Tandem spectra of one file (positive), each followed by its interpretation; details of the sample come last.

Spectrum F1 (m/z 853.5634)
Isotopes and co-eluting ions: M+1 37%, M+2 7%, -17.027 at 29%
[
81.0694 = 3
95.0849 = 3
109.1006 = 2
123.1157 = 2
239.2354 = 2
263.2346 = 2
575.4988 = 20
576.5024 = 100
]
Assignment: Lipid PI 34:2 (C43H79O13P, [M+NH4]+); chains and positions are not fixed. What was isolated is the M+1 isotope of that ion. RT 595 s. Energy setting: 27.

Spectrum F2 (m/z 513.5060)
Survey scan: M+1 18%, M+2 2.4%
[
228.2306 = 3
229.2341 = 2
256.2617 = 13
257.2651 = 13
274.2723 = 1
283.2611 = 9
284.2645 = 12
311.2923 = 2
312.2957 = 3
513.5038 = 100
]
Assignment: The ion is C32H66NO3+. What was isolated is the M+1 isotope of that ion. RT 592 s. Energy setting: 27.

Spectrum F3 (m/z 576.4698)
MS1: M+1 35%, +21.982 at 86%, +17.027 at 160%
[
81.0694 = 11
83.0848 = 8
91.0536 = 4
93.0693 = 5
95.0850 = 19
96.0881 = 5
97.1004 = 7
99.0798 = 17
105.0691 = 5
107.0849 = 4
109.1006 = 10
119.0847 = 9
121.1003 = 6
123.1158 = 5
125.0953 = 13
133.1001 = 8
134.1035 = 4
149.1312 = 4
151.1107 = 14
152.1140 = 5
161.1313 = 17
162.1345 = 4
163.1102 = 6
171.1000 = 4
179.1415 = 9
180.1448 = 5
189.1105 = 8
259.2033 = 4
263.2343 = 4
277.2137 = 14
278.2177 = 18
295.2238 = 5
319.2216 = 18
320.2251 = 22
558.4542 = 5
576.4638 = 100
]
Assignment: Mass differences fit H2O to 558.4542. Low-mass fragments fit 161.1313 C12H17+, 133.1001 C10H13+, 123.1158 C9H15+, 121.1003 C9H13+, 119.0847 C9H11+, 109.1006 C8H13+, 107.0849 C8H11+, 105.0691 C8H9+, 97.1004 C7H13+, 95.0850 C7H11+, 93.0693 C7H9+, 91.0536 C7H7+, 83.0848 C6H11+, 81.0694 C6H9+. Commonly read as 91.0536 (benzyl or tropylium), though other structures fit. No confident formula. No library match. RT 593 s. Energy setting: 27.

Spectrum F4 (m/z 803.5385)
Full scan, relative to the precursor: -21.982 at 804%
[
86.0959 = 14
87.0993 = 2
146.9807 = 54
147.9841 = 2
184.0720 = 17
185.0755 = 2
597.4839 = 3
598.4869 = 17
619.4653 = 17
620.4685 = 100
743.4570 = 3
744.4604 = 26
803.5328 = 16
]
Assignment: Lipid PC 36:5 (C44H78NO8P, [M+Na]+); chains and positions are not fixed. What was isolated is the M+1 isotope of that ion. RT 593 s. Energy setting: 27.

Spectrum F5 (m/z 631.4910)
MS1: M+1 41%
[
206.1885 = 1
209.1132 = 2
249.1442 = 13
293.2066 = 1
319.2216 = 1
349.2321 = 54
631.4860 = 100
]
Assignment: Candidate ion formulas, none certain: C34H67N2O8+ (score 0.13, explains 96%). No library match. RT 595 s. Energy setting: 27.

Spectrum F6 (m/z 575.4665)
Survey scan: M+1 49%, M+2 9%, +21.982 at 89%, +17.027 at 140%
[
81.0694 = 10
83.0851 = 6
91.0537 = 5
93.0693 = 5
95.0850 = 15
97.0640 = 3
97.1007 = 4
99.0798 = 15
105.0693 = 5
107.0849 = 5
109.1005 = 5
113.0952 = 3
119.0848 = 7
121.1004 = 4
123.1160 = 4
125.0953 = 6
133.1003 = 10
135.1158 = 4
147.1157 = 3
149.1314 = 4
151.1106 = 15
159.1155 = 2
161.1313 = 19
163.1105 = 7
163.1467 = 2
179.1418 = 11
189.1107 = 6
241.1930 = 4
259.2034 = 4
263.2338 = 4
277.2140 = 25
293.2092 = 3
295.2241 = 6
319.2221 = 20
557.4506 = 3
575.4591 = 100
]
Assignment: Tentative composition C36H63O5+. The call may need more than this one scan. RT 591 s. Energy setting: 27.
Peaks:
81.0694 C6H9+
83.0851 C6H11+
91.0537 C7H7+
93.0693 C7H9+
95.0850 C7H11+
97.0640 C6H9O+
97.1007 C7H13+
99.0798 C6H11O+
105.0693 C8H9+
107.0849 C8H11+
109.1005 C8H13+
113.0952 C7H13O+
119.0848 C9H11+
121.1004 C9H13+
123.1160 C9H15+
125.0953 C8H13O+
133.1003 C10H13+
135.1158 C10H15+
147.1157 C11H15+
149.1314 C11H17+
151.1106 C10H15O+
159.1155 C12H15+
161.1313 C12H17+
163.1105 C11H15O+
163.1467 C12H19+
179.1418 C12H19O+
189.1107 C9H17O4+
241.1930 C18H25+
259.2034 C18H27O+
263.2338 C18H31O+
277.2140 C18H29O2+
293.2092 C18H29O3+
295.2241 C18H31O3+
319.2221 C20H31O3+
557.4506 C36H61O4+ loss of H2O
575.4591 C36H63O5+ precursor

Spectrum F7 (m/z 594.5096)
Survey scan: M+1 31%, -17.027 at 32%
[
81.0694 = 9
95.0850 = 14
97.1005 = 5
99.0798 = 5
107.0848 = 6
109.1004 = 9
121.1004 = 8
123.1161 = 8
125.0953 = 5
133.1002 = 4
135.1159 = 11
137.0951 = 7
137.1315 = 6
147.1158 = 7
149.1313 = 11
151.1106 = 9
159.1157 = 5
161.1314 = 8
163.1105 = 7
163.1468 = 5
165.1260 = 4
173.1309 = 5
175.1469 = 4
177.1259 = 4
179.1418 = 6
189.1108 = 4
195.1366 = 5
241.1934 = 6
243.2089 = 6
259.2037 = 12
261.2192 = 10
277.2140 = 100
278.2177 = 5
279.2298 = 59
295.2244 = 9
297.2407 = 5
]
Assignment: Ion C36H68NO5+, likely [M+NH4]+ of C36H64O5; structure open. RT 595 s. Energy setting: 27.
Peaks:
81.0694 C6H9+
95.0850 C7H11+
97.1005 C7H13+
99.0798 C6H11O+
107.0848 C8H11+
109.1004 C8H13+
121.1004 C9H13+
123.1161 C9H15+
125.0953 C8H13O+
133.1002 C10H13+
135.1159 C10H15+
137.0951 C9H13O+
137.1315 C10H17+
147.1158 C11H15+
149.1313 C11H17+
151.1106 C10H15O+
159.1157 C12H15+
161.1314 C12H17+
163.1105 C11H15O+
163.1468 C12H19+
165.1260 C11H17O+
173.1309 C13H17+
175.1469 C13H19+
177.1259 C12H17O+
179.1418 C12H19O+
189.1108 C9H17O4+
195.1366 C12H19O2+
241.1934 C18H25+
243.2089 C18H27+
259.2037 C18H27O+
261.2192 C18H29O+
277.2140 C18H29O2+
279.2298 C18H31O2+
295.2244 C18H31O3+
297.2407 C18H33O3+

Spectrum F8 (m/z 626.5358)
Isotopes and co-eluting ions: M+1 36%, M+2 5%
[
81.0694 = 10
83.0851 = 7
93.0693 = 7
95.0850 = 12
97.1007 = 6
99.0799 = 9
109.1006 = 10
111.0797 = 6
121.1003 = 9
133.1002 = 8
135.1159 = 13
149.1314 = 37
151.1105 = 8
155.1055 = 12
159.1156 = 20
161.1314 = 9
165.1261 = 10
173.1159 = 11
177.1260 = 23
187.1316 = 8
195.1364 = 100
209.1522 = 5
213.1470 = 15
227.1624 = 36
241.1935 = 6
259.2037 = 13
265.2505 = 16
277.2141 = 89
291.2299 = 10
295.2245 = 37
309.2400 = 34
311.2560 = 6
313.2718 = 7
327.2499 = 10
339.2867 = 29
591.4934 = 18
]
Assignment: Ion C37H72NO6+, likely [M+NH4]+ of C37H68O6; structure open. RT 595 s. Energy setting: 27.
Peaks:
81.0694 C6H9+
83.0851 C6H11+
93.0693 C7H9+
95.0850 C7H11+
97.1007 C7H13+
99.0799 C6H11O+
109.1006 C8H13+
111.0797 C7H11O+
121.1003 C9H13+
133.1002 C10H13+
135.1159 C10H15+
149.1314 C11H17+
151.1105 C10H15O+
155.1055 C9H15O2+
159.1156 C12H15+
161.1314 C12H17+
165.1261 C11H17O+
173.1159 C9H17O3+
177.1260 C12H17O+
187.1316 C10H19O3+
195.1364 C12H19O2+
209.1522 C13H21O2+
213.1470 C12H21O3+
227.1624 C13H23O3+
241.1935 C18H25+
259.2037 C18H27O+
265.2505 C18H33O+
277.2141 C18H29O2+
291.2299 C19H31O2+
295.2245 C18H31O3+
309.2400 C19H33O3+
311.2560 C19H35O3+
313.2718 C19H37O3+
327.2499 C19H35O4+
339.2867 C21H39O3+
591.4934 C37H67O5+ loss of H2O + NH3

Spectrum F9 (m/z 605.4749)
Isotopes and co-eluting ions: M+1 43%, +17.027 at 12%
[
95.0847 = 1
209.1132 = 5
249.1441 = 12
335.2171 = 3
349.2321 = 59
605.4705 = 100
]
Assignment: Candidate ion formulas, none certain: C32H65N2O8+ (score 0.09, explains 85%). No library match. RT 590 s. Energy setting: 27.

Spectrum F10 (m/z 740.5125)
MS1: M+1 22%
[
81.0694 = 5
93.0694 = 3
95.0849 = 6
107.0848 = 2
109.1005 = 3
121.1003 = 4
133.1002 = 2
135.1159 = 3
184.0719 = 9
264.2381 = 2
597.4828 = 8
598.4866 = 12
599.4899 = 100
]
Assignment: Tentative composition C41H73NO8P+. What was isolated is the M+2 isotope of that ion. RT 589 s. Energy setting: 27.

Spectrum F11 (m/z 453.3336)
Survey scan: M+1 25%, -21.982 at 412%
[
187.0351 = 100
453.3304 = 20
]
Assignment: Ion C28H46NaO3+, likely [M+Na]+ of C28H46O3; structure open. This ion alone may not settle the call. RT 589 s. Energy setting: 27.
Peaks:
187.0351 C9H8NaO3+
453.3304 C28H46NaO3+ precursor

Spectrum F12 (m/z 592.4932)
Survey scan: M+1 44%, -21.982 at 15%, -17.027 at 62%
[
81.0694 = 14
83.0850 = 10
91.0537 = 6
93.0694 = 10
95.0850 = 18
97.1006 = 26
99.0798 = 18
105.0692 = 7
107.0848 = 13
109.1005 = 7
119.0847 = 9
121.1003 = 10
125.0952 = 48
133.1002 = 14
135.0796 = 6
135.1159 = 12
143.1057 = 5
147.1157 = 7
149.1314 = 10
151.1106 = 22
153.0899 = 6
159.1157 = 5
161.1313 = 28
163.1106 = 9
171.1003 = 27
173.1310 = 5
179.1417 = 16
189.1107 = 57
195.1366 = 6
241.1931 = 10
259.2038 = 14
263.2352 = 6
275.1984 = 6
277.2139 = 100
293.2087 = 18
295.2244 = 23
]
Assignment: Tentative composition C36H66NO5+. RT 594 s. Energy setting: 27.
Peaks:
81.0694 C6H9+
83.0850 C6H11+
91.0537 C7H7+
93.0694 C7H9+
95.0850 C7H11+
97.1006 C7H13+
99.0798 C6H11O+
105.0692 C8H9+
107.0848 C8H11+
109.1005 C8H13+
119.0847 C9H11+
121.1003 C9H13+
125.0952 C8H13O+
133.1002 C10H13+
135.0796 C9H11O+
135.1159 C10H15+
143.1057 C8H15O2+
147.1157 C11H15+
149.1314 C11H17+
151.1106 C10H15O+
153.0899 C9H13O2+
159.1157 C12H15+
161.1313 C12H17+
163.1106 C11H15O+
171.1003 C9H15O3+
173.1310 C13H17+
179.1417 C12H19O+
189.1107 C9H17O4+
195.1366 C12H19O2+
241.1931 C18H25+
259.2038 C18H27O+
263.2352 C18H31O+
275.1984 C18H27O2+
277.2139 C18H29O2+
293.2087 C18H29O3+
295.2244 C18H31O3+

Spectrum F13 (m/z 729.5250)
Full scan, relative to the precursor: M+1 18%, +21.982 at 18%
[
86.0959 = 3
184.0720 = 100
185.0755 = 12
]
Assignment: Lipid PC 32:3 (C40H74NO8P, [M+H]+); chains and positions are not fixed. What was isolated is the M+1 isotope of that ion. RT 593 s. Energy setting: 27.

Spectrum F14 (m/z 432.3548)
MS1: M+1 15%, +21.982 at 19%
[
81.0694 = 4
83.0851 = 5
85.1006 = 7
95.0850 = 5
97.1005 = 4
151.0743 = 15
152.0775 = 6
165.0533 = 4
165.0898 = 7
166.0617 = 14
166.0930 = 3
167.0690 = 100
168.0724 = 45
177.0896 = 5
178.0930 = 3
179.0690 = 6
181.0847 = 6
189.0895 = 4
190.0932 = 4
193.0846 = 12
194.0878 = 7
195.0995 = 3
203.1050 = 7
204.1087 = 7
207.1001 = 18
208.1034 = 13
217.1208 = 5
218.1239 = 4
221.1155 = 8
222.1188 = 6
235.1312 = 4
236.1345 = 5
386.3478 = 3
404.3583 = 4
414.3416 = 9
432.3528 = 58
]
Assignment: Ion C28H47O3+, likely [M+H]+ of C28H46O3; structure open. What was isolated is the M+1 isotope of that ion. RT 589 s. Energy setting: 27.

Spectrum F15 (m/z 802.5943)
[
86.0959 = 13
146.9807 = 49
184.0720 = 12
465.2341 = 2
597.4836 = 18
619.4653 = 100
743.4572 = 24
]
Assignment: Likely the lipid PC 36:2;O (C44H84NO9P, [M+H]+). A better scan would help confirm this. The spectrum may be mixed. RT 597 s. Energy setting: 27.
Peaks:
86.0959 C5H12N+
184.0720 C5H15NO4P+
597.4836 C32H70O7P+
619.4653 C34H68O7P+

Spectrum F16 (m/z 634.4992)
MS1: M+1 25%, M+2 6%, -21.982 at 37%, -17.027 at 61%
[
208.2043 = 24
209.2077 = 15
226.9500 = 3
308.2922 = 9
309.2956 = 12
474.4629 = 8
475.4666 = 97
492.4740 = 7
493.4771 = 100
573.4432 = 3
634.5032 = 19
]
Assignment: Tentatively the lipid PE-Cer 32:1;O2 (C34H69N2O6P, [M+H]+). What was isolated is the M+1 isotope of that ion. RT 589 s. Energy setting: 27.

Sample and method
Organism or sample type: Helicoverpa armigera
Instrument: Thermo Fusion Tribrid Orbitrap
Study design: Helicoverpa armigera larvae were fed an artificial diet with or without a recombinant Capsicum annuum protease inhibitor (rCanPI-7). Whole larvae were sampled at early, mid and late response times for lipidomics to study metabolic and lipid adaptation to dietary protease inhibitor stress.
Material: whole larvae
Method: positive mode
Treatment: artificial diet (control)
Time: late response (48 h)
Medium: artificial diet
Title: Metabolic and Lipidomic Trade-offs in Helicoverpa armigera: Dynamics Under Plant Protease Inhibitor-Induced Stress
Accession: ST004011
